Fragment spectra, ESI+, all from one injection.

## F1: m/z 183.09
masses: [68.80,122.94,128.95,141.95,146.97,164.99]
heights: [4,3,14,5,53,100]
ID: Tentative composition C6H15O6+. This spectrum alone may not be enough to confirm it. It comes off at 77.1 min. Energy setting: 35.

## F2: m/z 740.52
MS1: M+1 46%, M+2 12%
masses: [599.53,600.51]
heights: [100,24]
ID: Tentative composition C41H75NO8P+. This spectrum alone may not be enough to confirm it. It comes off at 77.3 min. Energy setting: 35.

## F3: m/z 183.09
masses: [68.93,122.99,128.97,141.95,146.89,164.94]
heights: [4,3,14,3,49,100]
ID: Tentative composition C6H15O6+. This spectrum alone may not be enough to confirm it. It comes off at 77.6 min. Energy setting: 35.

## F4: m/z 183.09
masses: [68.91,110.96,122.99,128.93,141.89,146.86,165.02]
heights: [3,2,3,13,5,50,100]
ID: Tentative composition C6H15O6+. This spectrum alone may not be enough to confirm it. It comes off at 78.1 min. Energy setting: 35.

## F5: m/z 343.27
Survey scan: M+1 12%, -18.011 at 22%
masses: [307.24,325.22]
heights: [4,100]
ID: Tentative composition C20H39O2S+. This spectrum alone may not be enough to confirm it. It comes off at 78.5 min. Energy setting: 35.

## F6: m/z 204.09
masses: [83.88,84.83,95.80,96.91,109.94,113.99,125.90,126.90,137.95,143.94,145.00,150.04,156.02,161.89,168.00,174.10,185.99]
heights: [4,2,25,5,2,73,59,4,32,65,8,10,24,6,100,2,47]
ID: Tentative composition C8H14NO5+. This spectrum alone may not be enough to confirm it. It comes off at 78.6 min. Energy setting: 35.

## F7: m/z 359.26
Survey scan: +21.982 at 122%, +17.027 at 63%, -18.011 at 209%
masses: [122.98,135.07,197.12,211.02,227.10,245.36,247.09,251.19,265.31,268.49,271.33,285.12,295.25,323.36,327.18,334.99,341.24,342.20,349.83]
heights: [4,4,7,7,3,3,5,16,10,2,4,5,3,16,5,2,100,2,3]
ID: Tentative composition C23H35O3+. This spectrum alone may not be enough to confirm it. It comes off at 78.8 min. Energy setting: 35.

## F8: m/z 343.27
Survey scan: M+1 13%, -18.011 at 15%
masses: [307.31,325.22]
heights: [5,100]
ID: Tentative composition C20H39O2S+. This spectrum alone may not be enough to confirm it. It comes off at 79.0 min. Energy setting: 35.

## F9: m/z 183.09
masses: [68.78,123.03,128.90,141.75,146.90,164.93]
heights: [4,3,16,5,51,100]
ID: Tentative composition C6H15O6+. This spectrum alone may not be enough to confirm it. It comes off at 79.1 min. Energy setting: 35.

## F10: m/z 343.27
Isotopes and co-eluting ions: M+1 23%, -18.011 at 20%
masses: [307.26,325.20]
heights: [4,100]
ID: Tentative composition C20H39O2S+. This spectrum alone may not be enough to confirm it. It comes off at 79.7 min. Energy setting: 35.

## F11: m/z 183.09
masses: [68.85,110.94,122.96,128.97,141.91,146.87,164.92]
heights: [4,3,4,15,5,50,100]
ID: Tentative composition C6H15O6+. This spectrum alone may not be enough to confirm it. It comes off at 80.0 min. Energy setting: 35.

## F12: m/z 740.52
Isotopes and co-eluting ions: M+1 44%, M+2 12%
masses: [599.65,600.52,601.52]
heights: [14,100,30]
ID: Tentative composition C41H75NO8P+. This spectrum alone may not be enough to confirm it. (p = 0.82). It comes off at 80.2 min. Energy setting: 35.

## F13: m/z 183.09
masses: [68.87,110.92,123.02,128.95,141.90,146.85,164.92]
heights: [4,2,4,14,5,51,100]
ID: Tentative composition C6H15O6+. This spectrum alone may not be enough to confirm it. It comes off at 80.4 min. Energy setting: 35.

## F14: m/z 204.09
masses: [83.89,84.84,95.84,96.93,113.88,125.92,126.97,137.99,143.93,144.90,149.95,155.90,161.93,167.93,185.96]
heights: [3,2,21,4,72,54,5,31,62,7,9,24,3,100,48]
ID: Tentative composition C8H14NO5+. This spectrum alone may not be enough to confirm it. It comes off at 80.4 min. Energy setting: 35.

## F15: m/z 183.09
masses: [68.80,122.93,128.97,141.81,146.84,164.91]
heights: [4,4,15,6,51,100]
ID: Tentative composition C6H15O6+. This spectrum alone may not be enough to confirm it. It comes off at 81.4 min. Energy setting: 35.

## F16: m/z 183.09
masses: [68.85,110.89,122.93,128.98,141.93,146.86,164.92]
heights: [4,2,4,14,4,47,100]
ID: Tentative composition C6H15O6+. This spectrum alone may not be enough to confirm it. It comes off at 81.9 min. Energy setting: 35.

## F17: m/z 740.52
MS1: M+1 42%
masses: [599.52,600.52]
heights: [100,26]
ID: Tentative composition C41H75NO8P+. This spectrum alone may not be enough to confirm it. (p = 0.80). It comes off at 82.0 min. Energy setting: 35.

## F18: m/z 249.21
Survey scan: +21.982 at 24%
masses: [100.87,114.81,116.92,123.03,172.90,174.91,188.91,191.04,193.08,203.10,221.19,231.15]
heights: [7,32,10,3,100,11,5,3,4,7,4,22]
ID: Tentative composition C13H29O4+. This spectrum alone may not be enough to confirm it. It comes off at 82.0 min. Energy setting: 35.

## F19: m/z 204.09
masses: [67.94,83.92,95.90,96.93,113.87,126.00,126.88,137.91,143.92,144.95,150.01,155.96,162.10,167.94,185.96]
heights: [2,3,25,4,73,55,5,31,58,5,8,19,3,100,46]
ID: Tentative composition C8H14NO5+. This spectrum alone may not be enough to confirm it. It comes off at 82.3 min. Energy setting: 35.

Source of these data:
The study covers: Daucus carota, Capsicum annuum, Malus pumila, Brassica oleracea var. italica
MS platform: LTQ-FT (Thermo Fisher Scientific)
Sample: isolate: KDRI2022_SE62_KP001; organism: Malus pumila; tissue: fruit
Data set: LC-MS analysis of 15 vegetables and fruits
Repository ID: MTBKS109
